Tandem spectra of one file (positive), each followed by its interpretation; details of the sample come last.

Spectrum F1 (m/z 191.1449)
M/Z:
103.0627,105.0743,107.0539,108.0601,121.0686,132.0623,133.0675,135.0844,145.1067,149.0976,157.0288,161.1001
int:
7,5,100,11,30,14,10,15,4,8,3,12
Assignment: Mass differences fit C4H8 to 135.0844. Small ions: 149.0976 C10H13O+. Ranked ion formulas (unconfirmed): C10H23OS+ (52% of fragment height). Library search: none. It comes off at 315 s.

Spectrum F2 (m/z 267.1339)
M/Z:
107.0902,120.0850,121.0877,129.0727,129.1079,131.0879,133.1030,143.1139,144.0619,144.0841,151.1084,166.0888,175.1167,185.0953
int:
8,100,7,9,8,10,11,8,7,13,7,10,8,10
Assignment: Small ions: 151.1084 C5H15N2O3+. No formula scored well. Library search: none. It comes off at 62 s.

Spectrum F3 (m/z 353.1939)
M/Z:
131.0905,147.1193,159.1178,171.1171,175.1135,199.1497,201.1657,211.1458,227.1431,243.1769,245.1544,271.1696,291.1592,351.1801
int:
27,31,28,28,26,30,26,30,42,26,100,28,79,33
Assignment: Ion formula probably C19H29O6+. It comes off at 207 s.

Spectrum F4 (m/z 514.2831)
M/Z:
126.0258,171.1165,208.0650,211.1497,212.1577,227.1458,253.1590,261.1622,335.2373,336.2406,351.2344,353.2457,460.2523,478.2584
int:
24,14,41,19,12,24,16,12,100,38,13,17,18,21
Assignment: C26H44NO7S+; most likely C26H43NO7S as [M+H]+. No structure assigned. It comes off at 234 s.
Annotated peaks: 171.1165 = C13H15+ | 208.0650 = C7H14NO4S+ | 211.1497 = C16H19+ | 212.1577 = C16H20+• | 253.1590 = C18H21O+ | 335.2373 = C24H31O+ | 351.2344 = C24H31O2+ | 460.2523 = C26H38NO4S+ (loss of 3 H2O)
Ranked candidates for C26H43NO7S [M+H]+: 7-oxo-taurodeoxycholate, CC(CCC(=O)NCCS(=O)(=O)O)C1CCC2C3C(=O)CC4CC(O)CCC4(C)C3CC(O)C12C: 0.49 | CC(CCC(=O)NCCS(=O)(=O)O)C1CCC23C4C(CC(O)C12C)C1(C)CCC(O)CC1CC43O: 0.03 | none of these: 0.48

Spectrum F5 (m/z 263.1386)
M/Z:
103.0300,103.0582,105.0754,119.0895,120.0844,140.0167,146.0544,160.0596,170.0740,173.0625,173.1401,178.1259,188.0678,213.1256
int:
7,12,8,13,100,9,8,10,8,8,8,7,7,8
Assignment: C14H19N2O3+; most likely C14H18N2O3 as [M+H]+. No structure assigned. Some main peaks are unassigned, so the spectrum may be mixed. It comes off at 79 s.

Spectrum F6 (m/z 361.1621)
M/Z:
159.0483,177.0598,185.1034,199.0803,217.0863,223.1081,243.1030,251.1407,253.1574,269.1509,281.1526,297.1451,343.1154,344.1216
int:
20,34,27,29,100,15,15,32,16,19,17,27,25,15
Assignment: Ion formula C20H25O6+; adduct and structure open. A better scan would help confirm this. Some main peaks are unassigned, so the spectrum may be mixed. It comes off at 218 s.

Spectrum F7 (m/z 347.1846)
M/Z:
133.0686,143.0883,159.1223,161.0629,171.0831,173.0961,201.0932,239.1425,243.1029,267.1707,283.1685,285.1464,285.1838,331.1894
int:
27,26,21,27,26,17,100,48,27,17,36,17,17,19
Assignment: Ion formula C20H27O5+; adduct and structure open. A better scan would help confirm this. It comes off at 231 s.

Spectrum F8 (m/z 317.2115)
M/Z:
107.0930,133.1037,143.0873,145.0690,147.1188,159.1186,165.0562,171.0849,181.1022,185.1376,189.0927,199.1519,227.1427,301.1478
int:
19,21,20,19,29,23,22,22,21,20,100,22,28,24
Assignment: Ion formula probably C20H29O3+. Some main peaks are unassigned, so the spectrum may be mixed. It comes off at 260 s.

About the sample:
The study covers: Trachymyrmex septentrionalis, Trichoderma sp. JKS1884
Instrument: maXis
Treatment: untreated (dry)
Material: fungus garden
Time: day 0
Extract: dichloromethane:methanol 2:1
Project: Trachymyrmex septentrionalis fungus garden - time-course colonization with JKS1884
Keywords: Fungal garden, Ants, Trachymyrmex septentrionalis, Fungus-growing ants, Trichoderma sp.
Repository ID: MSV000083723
